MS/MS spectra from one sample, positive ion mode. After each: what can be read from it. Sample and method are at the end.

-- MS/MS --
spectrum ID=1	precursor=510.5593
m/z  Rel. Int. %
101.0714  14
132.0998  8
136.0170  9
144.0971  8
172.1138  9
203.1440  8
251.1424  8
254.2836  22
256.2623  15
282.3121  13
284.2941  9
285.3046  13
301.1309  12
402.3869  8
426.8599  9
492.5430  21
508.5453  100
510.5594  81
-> Best ion formula, uncertain: C34H72NO+. A better scan would help confirm this. Retention 9.9 min.

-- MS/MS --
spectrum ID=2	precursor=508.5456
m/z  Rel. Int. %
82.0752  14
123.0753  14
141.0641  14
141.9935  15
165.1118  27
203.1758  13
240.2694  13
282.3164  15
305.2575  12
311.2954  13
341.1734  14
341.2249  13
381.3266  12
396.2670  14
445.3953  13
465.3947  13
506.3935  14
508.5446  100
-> Best ion formula, uncertain: C34H70NO+. A better scan would help confirm this. Much of the strong signal is not assigned to this ion. Retention 9.0 min.

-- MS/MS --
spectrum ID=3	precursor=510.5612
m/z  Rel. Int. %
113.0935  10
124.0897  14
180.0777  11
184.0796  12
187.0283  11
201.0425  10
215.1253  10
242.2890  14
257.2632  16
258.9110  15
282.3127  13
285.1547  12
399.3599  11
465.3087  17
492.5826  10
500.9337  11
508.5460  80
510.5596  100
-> Best ion formula, uncertain: C34H72NO+. Retention 9.2 min.

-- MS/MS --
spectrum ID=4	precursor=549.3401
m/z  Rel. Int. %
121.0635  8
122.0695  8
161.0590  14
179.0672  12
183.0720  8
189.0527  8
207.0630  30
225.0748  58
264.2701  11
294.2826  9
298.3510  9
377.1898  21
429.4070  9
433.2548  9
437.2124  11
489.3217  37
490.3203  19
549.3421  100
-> Best ion formula, uncertain: C29H50NaO8+. A better scan would help confirm this. Retention 9.6 min.
Peak assignments: 549.3421: precursor; 437.2124: C21H34NaO8+; 433.2548: C23H38NaO6+; 225.0748: C11H13O5+; 207.0630: C9H12NaO4+; 189.0527: C9H10NaO3+; 179.0672: C8H12NaO3+; 161.0590: C10H9O2+

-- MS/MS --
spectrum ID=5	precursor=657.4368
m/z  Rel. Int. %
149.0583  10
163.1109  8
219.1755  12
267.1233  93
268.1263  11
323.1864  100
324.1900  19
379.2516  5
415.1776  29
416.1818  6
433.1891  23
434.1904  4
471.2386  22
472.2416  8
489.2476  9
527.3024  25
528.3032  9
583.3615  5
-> [M+H]+ of C39H60O8; best candidate, uncertain: CC(C)(C)c1cc(CCC(=O)OCC(CO)(CO)COC(=O)CCc2cc(C(C)(C)C)c(O)c(C(C)(C)C)c2)cc(C(C)(C)C)c1O. Likely class: Benzene and substituted derivatives. Retention 8.7 min.
Peak assignments: 583.3615: C35H51O7+ (C4H10O lost); 527.3024: C31H43O7+; 489.2476: C27H37O8+; 471.2386: C27H35O7+; 415.1776: C23H27O7+; 323.1864: C18H27O5+; 267.1233: C14H19O5+; 219.1755: C15H23O+; 163.1109: C11H15O+; 149.0583: C9H9O2+
Ranked candidates for C39H60O8 [M+H]+: CC(C)(C)c1cc(CCC(=O)OCC(CO)(CO)COC(=O)CCc2cc(C(C)(C)C)c(O)c(C(C)(C)C)c2)cc(C(C)(C)C)c1O: 0.64; CC(C)(C)c1cc(CCC(=O)OCC(C)(COC(=O)CCc2cc(C(C)(C)C)c(O)c(C(C)(C)C)c2)C(O)O)cc(C(C)(C)C)c1O: 0.07; none of these: 0.29

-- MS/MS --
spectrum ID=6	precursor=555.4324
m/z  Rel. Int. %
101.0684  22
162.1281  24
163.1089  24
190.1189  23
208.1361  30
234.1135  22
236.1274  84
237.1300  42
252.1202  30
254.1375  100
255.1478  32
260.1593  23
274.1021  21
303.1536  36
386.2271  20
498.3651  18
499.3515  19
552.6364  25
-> Small ions: 162.1281 C11H16N+. Retention 10.0 min.

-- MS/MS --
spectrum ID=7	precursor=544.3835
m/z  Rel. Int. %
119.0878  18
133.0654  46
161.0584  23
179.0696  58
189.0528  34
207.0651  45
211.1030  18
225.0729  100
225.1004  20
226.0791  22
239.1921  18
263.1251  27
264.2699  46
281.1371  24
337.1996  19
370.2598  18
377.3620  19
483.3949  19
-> Best ion formula, uncertain: C29H54NO8+. Retention 9.6 min.
Peak assignments: 370.2598: C20H36NO5+; 281.1371: C15H21O5+; 264.2699: C18H34N+; 225.1004: C11H15NO4+•; 207.0651: C11H11O4+; 189.0528: C11H9O3+; 179.0696: C10H11O3+; 161.0584: C10H9O2+; 133.0654: C9H9O+

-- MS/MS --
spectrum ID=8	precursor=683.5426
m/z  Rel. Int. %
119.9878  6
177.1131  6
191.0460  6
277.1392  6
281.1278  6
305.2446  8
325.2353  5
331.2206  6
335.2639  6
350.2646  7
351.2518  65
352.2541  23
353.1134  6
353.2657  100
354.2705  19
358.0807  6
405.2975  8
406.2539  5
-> Ion formula C38H76NaO8+; adduct and structure open. A better scan would help confirm this. Retention 8.6 min.

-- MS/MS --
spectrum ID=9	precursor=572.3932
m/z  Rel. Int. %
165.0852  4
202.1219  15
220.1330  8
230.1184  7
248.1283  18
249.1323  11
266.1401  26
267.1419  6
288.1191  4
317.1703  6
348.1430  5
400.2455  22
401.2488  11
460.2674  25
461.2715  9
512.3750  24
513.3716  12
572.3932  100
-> Best ion formula, uncertain: C32H55NNaO6+. Retention 10.1 min.
Peak assignments: 572.3932: precursor; 512.3750: C32H50NO4+ (H5NaO2 lost); 460.2674: C24H39NNaO6+; 400.2455: C22H35NNaO4+; 348.1430: C16H23NNaO6+; 317.1703: C17H26NaO4+; 288.1191: C14H19NNaO4+; 266.1401: C14H20NO4+; 249.1323: C11H21O6+; 248.1283: C14H18NO3+; 230.1184: C14H16NO2+; 220.1330: C13H18NO2+; 202.1219: C13H16NO+

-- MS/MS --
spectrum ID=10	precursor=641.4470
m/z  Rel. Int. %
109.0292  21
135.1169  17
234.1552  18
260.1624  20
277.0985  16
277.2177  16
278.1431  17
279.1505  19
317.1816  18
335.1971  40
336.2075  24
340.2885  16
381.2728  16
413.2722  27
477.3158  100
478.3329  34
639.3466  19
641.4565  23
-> Small ions: 135.1169 C10H15+, 109.0292 C6H5O2+. Retention 10.0 min.

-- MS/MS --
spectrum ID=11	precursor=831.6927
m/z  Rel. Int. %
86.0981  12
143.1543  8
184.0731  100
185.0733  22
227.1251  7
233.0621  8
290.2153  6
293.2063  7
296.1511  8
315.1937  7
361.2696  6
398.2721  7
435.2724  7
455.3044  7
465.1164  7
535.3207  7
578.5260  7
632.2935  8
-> Best ion formula, uncertain: C47H96N2O7P+. Retention 8.5 min.
Peak assignments: 578.5260: C33H73NO4P+; 184.0731: C5H15NO4P+; 143.1543: C8H19N2+

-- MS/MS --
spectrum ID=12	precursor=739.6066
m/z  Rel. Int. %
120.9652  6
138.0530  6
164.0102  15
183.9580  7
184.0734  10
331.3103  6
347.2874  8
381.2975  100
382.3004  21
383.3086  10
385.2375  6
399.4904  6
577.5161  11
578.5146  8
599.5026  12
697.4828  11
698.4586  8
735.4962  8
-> Best ion formula, uncertain: C42H84NaO8+. A better scan would help confirm this. Retention 9.3 min.
Peak assignments: 577.5161: C35H70NaO4+

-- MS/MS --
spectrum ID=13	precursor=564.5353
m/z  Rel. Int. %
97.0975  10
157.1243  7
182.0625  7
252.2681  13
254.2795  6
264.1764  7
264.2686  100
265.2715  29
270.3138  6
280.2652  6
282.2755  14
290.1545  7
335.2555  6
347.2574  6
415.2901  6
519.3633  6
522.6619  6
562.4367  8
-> Probably Cer 36:2;O2, C36H69NO3, as [M+H]+. Retention 9.5 min.
Peak assignments: 280.2652: C18H34NO+; 270.3138: C18H40N+; 264.2686: C18H34N+; 252.2681: C17H34N+

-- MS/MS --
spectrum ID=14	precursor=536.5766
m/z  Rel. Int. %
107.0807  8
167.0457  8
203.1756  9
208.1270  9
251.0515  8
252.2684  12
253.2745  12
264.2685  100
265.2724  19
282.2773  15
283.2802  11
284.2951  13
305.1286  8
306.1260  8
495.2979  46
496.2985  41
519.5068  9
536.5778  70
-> Best ion formula, uncertain: C36H74NO+. Retention 10.0 min.
Peak assignments: 536.5778: precursor; 284.2951: C18H38NO+; 282.2773: C18H36NO+; 264.2685: C18H34N+; 252.2684: C17H34N+

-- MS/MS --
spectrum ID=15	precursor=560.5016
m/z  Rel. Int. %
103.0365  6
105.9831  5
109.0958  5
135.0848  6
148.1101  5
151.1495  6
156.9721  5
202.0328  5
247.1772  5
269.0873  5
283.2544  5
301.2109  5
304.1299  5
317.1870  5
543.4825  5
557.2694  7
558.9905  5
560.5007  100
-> Ion formula C34H67NNaO3+; adduct and structure open. Another ion of the same compound would help confirm this. Retention 9.1 min.

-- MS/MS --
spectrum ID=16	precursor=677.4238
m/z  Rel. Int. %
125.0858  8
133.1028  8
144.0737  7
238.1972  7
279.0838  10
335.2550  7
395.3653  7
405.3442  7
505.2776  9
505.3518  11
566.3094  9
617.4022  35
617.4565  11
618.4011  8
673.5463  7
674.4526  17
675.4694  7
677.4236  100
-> Best ion formula, uncertain: C36H62NaO10+. Retention 9.8 min.

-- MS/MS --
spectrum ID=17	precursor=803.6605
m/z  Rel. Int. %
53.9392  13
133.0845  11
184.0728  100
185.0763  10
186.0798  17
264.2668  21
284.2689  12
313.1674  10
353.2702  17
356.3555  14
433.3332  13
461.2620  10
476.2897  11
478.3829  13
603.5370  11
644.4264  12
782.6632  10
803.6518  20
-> Best ion formula, uncertain: C45H92N2O7P+. Retention 8.6 min.
Peak assignments: 264.2668: C18H34N+; 184.0728: C5H15NO4P+

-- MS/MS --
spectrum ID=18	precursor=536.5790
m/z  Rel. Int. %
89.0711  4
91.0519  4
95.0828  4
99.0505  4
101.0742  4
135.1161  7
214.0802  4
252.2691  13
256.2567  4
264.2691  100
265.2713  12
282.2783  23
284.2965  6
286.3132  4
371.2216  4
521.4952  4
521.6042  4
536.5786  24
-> Best ion formula, uncertain: C36H74NO+. A better scan would help confirm this. Retention 9.7 min.
Peak assignments: 536.5786: precursor; 284.2965: C18H38NO+; 282.2783: C18H36NO+; 264.2691: C18H34N+; 252.2691: C17H34N+; 135.1161: C10H15+

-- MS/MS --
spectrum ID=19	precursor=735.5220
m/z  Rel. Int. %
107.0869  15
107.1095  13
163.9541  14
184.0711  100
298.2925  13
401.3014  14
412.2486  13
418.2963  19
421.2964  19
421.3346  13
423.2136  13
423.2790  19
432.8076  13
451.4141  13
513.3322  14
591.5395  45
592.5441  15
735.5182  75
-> No annotation. Retention 8.9 min.

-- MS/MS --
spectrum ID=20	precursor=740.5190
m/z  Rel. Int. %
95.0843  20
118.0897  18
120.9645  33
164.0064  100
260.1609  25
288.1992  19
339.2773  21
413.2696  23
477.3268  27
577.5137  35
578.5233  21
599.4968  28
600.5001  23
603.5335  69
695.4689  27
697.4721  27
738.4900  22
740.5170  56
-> A weak lead: PE 34:1, C39H76NO8P, [M+Na]+. Retention 10.0 min.
Peak assignments: 740.5170: precursor; 697.4721: C37H71NaO8P+ (C2H5N lost); 603.5335: C37H72NaO4+; 599.4968: C37H68NaO4+; 413.2696: C22H40NO4P+•; 260.1609: C14H23NNaO2+; 95.0843: C7H11+

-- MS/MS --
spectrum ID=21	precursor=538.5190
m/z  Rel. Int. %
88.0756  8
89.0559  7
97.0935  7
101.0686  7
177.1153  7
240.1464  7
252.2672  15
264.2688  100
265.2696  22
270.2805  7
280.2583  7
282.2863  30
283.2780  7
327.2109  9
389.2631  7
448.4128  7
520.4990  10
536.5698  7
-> Probably Cer 34:1;O2, C34H67NO3, as [M+H]+. Retention 8.4 min.
Peak assignments: 270.2805: C17H36NO+; 264.2688: C18H34N+; 252.2672: C17H34N+; 88.0756: C4H10NO+

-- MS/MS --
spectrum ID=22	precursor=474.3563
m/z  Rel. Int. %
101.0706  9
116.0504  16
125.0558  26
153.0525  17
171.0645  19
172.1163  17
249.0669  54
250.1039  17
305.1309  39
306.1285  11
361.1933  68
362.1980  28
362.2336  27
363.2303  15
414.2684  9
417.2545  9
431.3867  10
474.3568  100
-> Best ion formula, uncertain: C29H48NO4+. A better scan would help confirm this. Much of the strong signal is not assigned to this ion. Retention 10.0 min.

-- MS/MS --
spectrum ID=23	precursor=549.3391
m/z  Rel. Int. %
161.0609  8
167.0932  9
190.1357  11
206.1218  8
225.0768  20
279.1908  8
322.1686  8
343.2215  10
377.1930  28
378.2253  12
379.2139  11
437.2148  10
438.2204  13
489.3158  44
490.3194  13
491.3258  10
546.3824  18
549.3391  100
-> Best ion formula, uncertain: C29H50NaO8+. A better scan would help confirm this. Retention 9.1 min.
Peak assignments: 549.3391: precursor; 489.3158: C27H46NaO6+ (C2H4O2 lost); 438.2204: C21H35NaO8+•; 437.2148: C21H34NaO8+; 379.2139: C21H31O6+; 377.1930: C19H30NaO6+; 343.2215: C20H32NaO3+; 279.1908: C15H28NaO3+; 225.0768: C11H13O5+; 190.1357: C13H18O+•

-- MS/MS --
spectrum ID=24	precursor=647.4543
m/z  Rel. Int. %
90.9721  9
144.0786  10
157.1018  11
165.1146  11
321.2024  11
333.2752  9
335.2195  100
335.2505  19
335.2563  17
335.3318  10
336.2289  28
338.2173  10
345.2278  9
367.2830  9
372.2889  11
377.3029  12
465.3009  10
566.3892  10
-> Best ion formula, uncertain: C36H64NaO8+. A better scan would help confirm this. Retention 8.9 min.
Peak assignments: 345.2278: C18H33O6+; 335.3318: C23H43O+; 333.2752: C20H38NaO2+; 321.2024: C17H30NaO4+; 157.1018: C12H13+

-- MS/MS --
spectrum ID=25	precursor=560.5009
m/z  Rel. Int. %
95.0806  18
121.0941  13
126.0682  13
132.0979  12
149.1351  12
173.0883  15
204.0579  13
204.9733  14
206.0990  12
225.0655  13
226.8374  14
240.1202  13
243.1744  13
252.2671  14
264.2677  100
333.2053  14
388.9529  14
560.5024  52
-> Ion formula C34H67NNaO3+; adduct and structure open. Another ion of the same compound would help confirm this. Much of the strong signal is not assigned to this ion. Retention 9.6 min.

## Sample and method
Species: Pseudomonas aeruginosa
MS platform: maXis
Strain: PA14
Treatment: bicarbonate
Dataset: Bicarbonate and Pseudomonas 3D
